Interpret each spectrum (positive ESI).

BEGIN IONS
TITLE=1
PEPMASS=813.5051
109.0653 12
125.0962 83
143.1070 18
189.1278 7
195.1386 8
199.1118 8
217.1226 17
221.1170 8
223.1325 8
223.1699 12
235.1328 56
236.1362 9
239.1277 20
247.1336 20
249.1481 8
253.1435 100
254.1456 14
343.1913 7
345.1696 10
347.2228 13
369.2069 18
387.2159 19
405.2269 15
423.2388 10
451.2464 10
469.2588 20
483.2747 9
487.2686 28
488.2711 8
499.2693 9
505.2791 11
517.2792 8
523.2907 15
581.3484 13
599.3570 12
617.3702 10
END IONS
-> Likely formula C43H72O14 ([M+H]+, ion C43H73O14+). Confidence 0.78. Observed at 36.3 min.
Assigned peaks: 109.0653 C7H9O+ | 125.0962 C8H13O+ | 143.1070 C8H15O2+ | 189.1278 C13H17O+ | 195.1386 C12H19O2+ | 199.1118 C14H15O+ | 217.1226 C14H17O2+ | 221.1170 C13H17O3+ | 223.1325 C13H19O3+ | 223.1699 C14H23O2+ | 235.1328 C14H19O3+ | 239.1277 C13H19O4+ | 247.1336 C15H19O3+ | 249.1481 C15H21O3+ | 253.1435 C14H21O4+ | 343.1913 C21H27O4+ | 345.1696 C20H25O5+ | 347.2228 C21H31O4+ | 369.2069 C23H29O4+ | 387.2159 C23H31O5+ | 405.2269 C23H33O6+ | 423.2388 C23H35O7+ | 505.2791 C28H41O8+ | 523.2907 C28H43O9+ | 617.3702 C28H57O14+

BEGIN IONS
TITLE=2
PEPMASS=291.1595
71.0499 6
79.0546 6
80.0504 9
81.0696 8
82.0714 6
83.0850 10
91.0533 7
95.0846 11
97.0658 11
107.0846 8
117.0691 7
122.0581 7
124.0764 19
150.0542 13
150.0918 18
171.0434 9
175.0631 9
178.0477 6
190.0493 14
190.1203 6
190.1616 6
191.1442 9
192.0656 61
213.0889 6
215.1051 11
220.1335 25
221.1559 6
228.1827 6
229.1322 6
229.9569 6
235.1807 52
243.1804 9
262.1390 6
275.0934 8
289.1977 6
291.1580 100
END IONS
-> Low-mass fragments fit 124.0764 C7H10NO+, 97.0658 C6H9O+, 83.0850 C6H11+, 81.0696 C6H9+, 80.0504 C5H6N+, 79.0546 C6H7+, 71.0499 C4H7O+. No formula scored well. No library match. Observed at 36.1 min.

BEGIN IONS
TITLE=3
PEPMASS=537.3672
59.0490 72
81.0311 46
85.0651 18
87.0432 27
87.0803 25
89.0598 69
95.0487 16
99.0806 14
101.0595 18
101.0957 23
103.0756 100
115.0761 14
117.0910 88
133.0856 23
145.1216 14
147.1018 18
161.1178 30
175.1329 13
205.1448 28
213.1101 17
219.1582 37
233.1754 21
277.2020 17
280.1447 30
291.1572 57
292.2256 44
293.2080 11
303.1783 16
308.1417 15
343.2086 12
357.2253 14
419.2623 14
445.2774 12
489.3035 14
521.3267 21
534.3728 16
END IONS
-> Low-mass fragments fit 161.1178 C8H17O3+, 115.0761 C6H11O2+, 89.0598 C4H9O2+, 87.0432 C4H7O2+, 59.0490 C3H7O+. No formula scored well. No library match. Observed at 36.1 min.

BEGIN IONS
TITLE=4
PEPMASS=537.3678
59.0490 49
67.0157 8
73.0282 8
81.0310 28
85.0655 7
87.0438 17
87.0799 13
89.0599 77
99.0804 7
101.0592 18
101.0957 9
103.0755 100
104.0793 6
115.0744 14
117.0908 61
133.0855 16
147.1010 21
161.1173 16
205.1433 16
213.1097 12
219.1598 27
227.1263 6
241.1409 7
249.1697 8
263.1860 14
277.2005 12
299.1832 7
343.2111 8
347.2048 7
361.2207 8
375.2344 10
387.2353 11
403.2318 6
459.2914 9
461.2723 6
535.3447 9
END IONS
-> Low-mass fragments fit 89.0599 C4H9O2+, 87.0438 C4H7O2+, 85.0655 C5H9O+, 73.0282 C3H5O2+, 59.0490 C3H7O+. No formula scored well. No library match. Observed at 36.4 min.

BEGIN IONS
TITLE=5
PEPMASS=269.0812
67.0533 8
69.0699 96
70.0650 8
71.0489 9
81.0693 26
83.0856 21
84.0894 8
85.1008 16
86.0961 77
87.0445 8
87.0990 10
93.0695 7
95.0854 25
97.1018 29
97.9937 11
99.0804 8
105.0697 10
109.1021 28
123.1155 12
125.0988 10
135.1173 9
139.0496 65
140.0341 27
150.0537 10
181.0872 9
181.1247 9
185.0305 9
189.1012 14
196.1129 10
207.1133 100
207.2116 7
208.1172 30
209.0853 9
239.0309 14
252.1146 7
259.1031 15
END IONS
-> Low-mass fragments fit 109.1021 C8H13+, 105.0697 C8H9+, 97.1018 C7H13+, 87.0445 C4H7O2+, 86.0961 C5H12N+, 85.1008 C6H13+, 83.0856 C6H11+, 70.0650 C4H8N+, 69.0699 C5H9+. No formula scored well. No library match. Observed at 36.0 min.

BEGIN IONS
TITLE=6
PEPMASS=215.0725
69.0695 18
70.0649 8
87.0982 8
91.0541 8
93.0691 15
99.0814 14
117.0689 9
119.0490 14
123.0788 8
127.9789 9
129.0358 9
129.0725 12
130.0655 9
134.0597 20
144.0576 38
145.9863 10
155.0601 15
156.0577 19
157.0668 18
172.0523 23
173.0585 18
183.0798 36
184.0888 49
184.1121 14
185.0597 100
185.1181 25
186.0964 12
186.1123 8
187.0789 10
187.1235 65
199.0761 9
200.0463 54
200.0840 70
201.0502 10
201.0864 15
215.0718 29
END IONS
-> Tentative composition C13H11O3+. Observed at 36.0 min.

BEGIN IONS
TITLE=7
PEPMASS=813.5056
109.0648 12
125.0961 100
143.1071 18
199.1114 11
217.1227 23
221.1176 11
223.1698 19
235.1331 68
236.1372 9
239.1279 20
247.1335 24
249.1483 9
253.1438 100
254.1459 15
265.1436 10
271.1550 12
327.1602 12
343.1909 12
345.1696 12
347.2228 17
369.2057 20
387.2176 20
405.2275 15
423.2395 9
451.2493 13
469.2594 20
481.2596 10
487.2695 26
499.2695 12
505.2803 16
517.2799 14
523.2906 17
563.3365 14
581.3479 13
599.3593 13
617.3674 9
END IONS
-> Likely formula C43H72O14 ([M+H]+, ion C43H73O14+). Confidence 0.78. Observed at 36.3 min.
Assigned peaks: 109.0648 C7H9O+ | 125.0961 C8H13O+ | 143.1071 C8H15O2+ | 199.1114 C14H15O+ | 217.1227 C14H17O2+ | 221.1176 C13H17O3+ | 223.1698 C14H23O2+ | 235.1331 C14H19O3+ | 239.1279 C13H19O4+ | 247.1335 C15H19O3+ | 249.1483 C15H21O3+ | 253.1438 C14H21O4+ | 265.1436 C15H21O4+ | 271.1550 C14H23O5+ | 327.1602 C20H23O4+ | 343.1909 C21H27O4+ | 345.1696 C20H25O5+ | 347.2228 C21H31O4+ | 369.2057 C23H29O4+ | 387.2176 C23H31O5+ | 405.2275 C23H33O6+ | 423.2395 C23H35O7+ | 505.2803 C28H41O8+ | 523.2906 C28H43O9+

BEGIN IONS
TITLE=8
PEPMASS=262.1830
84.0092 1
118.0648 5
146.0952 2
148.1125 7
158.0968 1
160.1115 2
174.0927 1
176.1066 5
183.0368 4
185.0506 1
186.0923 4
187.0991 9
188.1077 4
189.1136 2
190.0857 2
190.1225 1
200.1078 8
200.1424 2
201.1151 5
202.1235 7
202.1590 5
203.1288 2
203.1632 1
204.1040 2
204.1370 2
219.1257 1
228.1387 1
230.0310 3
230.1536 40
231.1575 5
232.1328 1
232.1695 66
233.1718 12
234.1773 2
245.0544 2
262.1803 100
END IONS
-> Likely formula C16H23NO2 ([M+H]+, ion C16H24NO2+). Confidence 0.87. Observed at 36.5 min.
Assigned peaks: 118.0648 C8H8N+ | 148.1125 C10H14N+ | 176.1066 C11H14NO+ (loss of C5H10O) | 187.0991 C12H13NO+• | 188.1077 C12H14NO+ (loss of C4H10O) | 200.1078 C13H14NO+ (loss of C3H10O) | 202.1235 C13H16NO+ (loss of C3H8O) | 202.1590 C14H20N+ (loss of C2H4O2) | 230.1536 C15H20NO+ (loss of CH4O) | 232.1695 C15H22NO+ (loss of CH2O) | 262.1803 C16H24NO2+ precursor

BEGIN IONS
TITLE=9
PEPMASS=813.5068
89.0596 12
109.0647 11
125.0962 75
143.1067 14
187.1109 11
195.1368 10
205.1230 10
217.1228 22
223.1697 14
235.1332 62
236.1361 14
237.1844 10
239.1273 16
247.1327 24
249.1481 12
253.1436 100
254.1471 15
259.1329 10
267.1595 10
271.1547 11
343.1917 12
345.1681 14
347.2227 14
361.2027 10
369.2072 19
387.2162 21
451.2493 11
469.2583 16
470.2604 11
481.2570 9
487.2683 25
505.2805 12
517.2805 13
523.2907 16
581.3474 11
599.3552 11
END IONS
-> Likely formula C43H72O14 ([M+H]+, ion C43H73O14+). Confidence 0.76. Observed at 36.2 min.
Assigned peaks: 89.0596 C4H9O2+ | 109.0647 C7H9O+ | 125.0962 C8H13O+ | 143.1067 C8H15O2+ | 187.1109 C13H15O+ | 195.1368 C12H19O2+ | 205.1230 C13H17O2+ | 217.1228 C14H17O2+ | 223.1697 C14H23O2+ | 235.1332 C14H19O3+ | 237.1844 C15H25O2+ | 239.1273 C13H19O4+ | 247.1327 C15H19O3+ | 249.1481 C15H21O3+ | 253.1436 C14H21O4+ | 259.1329 C16H19O3+ | 267.1595 C15H23O4+ | 271.1547 C14H23O5+ | 343.1917 C21H27O4+ | 345.1681 C20H25O5+ | 347.2227 C21H31O4+ | 361.2027 C21H29O5+ | 369.2072 C23H29O4+ | 387.2162 C23H31O5+ | 505.2805 C28H41O8+ | 523.2907 C28H43O9+

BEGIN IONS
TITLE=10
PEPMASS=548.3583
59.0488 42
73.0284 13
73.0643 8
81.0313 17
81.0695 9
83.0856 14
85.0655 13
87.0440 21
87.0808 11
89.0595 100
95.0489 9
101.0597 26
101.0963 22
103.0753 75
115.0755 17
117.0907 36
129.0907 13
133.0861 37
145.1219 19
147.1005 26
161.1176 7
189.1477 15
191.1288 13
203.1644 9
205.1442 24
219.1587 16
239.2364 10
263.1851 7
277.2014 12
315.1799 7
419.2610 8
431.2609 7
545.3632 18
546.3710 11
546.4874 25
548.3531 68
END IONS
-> Low-mass fragments fit 89.0595 C4H9O2+, 87.0440 C4H7O2+, 85.0655 C5H9O+, 83.0856 C6H11+, 81.0695 C6H9+, 73.0284 C3H5O2+, 59.0488 C3H7O+. No formula scored well. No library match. Observed at 36.5 min.

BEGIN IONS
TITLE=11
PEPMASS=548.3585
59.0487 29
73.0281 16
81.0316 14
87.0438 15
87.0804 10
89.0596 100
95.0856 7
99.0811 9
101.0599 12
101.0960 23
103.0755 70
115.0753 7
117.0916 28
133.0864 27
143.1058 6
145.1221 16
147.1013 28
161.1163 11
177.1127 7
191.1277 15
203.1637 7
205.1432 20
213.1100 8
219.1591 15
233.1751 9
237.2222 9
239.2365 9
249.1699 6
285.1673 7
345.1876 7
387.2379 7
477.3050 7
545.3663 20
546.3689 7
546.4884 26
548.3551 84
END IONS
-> Low-mass fragments fit 117.0916 C6H13O2+, 99.0811 C6H11O+, 95.0856 C7H11+, 89.0596 C4H9O2+, 87.0438 C4H7O2+, 73.0281 C3H5O2+, 59.0487 C3H7O+. No formula scored well. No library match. Observed at 36.5 min.

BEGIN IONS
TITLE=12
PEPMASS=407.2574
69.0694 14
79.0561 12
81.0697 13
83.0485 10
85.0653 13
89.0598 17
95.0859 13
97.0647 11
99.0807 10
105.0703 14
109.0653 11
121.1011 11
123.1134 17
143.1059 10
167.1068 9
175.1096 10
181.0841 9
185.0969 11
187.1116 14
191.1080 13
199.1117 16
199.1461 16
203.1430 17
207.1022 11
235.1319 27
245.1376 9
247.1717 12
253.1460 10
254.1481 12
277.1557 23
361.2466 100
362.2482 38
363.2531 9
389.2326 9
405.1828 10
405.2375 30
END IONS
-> Tentative composition C22H35N2O5+. Confidence 0.63. Observed at 36.1 min.
Assigned peaks: 69.0694 C5H9+ | 81.0697 C6H9+ | 83.0485 C5H7O+ | 85.0653 C5H9O+ | 95.0859 C7H11+ | 97.0647 C6H9O+ | 99.0807 C6H11O+ | 105.0703 C8H9+ | 109.0653 C7H9O+ | 121.1011 C9H13+ | 143.1059 C8H15O2+ | 167.1068 C10H15O2+ | 185.0969 C13H13O+ | 187.1116 C13H15O+ | 191.1080 C12H15O2+ | 199.1117 C14H15O+ | 203.1430 C14H19O+ | 207.1022 C12H15O3+ | 235.1319 C14H19O3+ | 245.1376 C12H21O5+ | 277.1557 C15H21N2O3+ | 361.2466 C21H33N2O3+ (loss of CH2O2)

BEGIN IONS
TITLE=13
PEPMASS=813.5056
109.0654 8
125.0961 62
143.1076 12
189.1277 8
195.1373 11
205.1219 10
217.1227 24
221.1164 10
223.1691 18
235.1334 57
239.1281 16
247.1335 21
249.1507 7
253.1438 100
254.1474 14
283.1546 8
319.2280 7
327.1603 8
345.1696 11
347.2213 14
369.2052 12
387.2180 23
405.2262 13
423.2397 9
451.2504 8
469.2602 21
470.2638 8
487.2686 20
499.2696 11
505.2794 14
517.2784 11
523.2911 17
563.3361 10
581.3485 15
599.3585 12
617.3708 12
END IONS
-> Likely formula C43H72O14 ([M+H]+, ion C43H73O14+). Confidence 0.78. Observed at 36.2 min.
Assigned peaks: 109.0654 C7H9O+ | 125.0961 C8H13O+ | 143.1076 C8H15O2+ | 189.1277 C13H17O+ | 195.1373 C12H19O2+ | 205.1219 C13H17O2+ | 217.1227 C14H17O2+ | 221.1164 C13H17O3+ | 223.1691 C14H23O2+ | 235.1334 C14H19O3+ | 239.1281 C13H19O4+ | 247.1335 C15H19O3+ | 253.1438 C14H21O4+ | 283.1546 C15H23O5+ | 319.2280 C20H31O3+ | 327.1603 C20H23O4+ | 345.1696 C20H25O5+ | 347.2213 C21H31O4+ | 369.2052 C23H29O4+ | 387.2180 C23H31O5+ | 405.2262 C23H33O6+ | 423.2397 C23H35O7+ | 505.2794 C28H41O8+ | 523.2911 C28H43O9+ | 617.3708 C28H57O14+

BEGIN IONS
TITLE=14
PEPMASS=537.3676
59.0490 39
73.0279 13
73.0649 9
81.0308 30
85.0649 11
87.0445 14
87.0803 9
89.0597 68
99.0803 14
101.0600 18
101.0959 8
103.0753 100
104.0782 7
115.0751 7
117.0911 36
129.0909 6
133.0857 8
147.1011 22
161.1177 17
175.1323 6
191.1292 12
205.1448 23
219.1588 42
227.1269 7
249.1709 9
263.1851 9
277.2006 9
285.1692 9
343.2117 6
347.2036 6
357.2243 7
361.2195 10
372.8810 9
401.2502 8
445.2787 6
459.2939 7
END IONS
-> Formula candidates: C27H53O10+ (score 0.69, explains 88%). The first would be C27H52O10 as [M+H]+. If C27H53O10+: fragments: 459.2939 C24H43O8+, 285.1692 C15H25O5+, 277.2006 C14H29O5+, 263.1851 C13H27O5+, 249.1709 C12H25O5+, 227.1269 C12H19O4+, 219.1588 C11H23O4+, 205.1448 C10H21O4+, 191.1292 C9H19O4+, 175.1323 C9H19O3+, 161.1177 C8H17O3+, 147.1011 C7H15O3+, 133.0857 C6H13O3+, 129.0909 C7H13O2+, 117.0911 C6H13O2+, 115.0751 C6H11O2+, 103.0753 C5H11O2+, 101.0959 C6H13O+, 101.0600 C5H9O2+, 99.0803 C6H11O+, 89.0597 C4H9O2+, 87.0803 C5H11O+, 87.0445 C4H7O2+, 85.0649 C5H9O+, 73.0649 C4H9O+, 73.0279 C3H5O2+, 59.0490 C3H7O+. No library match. Observed at 36.5 min.

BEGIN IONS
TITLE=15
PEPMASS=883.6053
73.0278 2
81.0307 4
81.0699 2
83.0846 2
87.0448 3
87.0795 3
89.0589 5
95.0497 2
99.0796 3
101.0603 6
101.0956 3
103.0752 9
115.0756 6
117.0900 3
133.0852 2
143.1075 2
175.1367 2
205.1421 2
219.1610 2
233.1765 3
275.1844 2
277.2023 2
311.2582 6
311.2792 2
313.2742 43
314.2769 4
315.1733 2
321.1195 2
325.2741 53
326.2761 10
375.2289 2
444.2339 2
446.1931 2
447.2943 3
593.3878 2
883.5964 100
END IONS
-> Low-mass fragments fit 101.0603 C5H9O2+, 89.0589 C4H9O2+, 87.0448 C4H7O2+. No formula scored well. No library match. Observed at 36.1 min.

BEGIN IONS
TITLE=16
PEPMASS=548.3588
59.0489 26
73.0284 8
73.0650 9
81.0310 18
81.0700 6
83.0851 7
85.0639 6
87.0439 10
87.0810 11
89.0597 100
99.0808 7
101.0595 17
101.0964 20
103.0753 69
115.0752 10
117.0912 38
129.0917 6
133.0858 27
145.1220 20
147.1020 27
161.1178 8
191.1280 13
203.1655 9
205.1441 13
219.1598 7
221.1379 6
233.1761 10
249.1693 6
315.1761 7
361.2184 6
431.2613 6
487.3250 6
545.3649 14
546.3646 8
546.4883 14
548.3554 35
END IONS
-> Low-mass fragments fit 161.1178 C8H17O3+, 129.0917 C7H13O2+, 89.0597 C4H9O2+, 87.0810 C5H11O+, 87.0439 C4H7O2+, 83.0851 C6H11+, 81.0700 C6H9+, 73.0284 C3H5O2+, 59.0489 C3H7O+. No formula scored well. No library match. Observed at 36.4 min.

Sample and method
Sample origin: Nocardia
Mass spectrometer: maXis
Study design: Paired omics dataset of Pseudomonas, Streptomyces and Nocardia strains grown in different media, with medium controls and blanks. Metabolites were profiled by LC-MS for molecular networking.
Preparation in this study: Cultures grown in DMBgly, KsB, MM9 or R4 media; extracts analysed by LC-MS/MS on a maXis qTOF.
Sample: medium: MM9; strain: IFM0406
Data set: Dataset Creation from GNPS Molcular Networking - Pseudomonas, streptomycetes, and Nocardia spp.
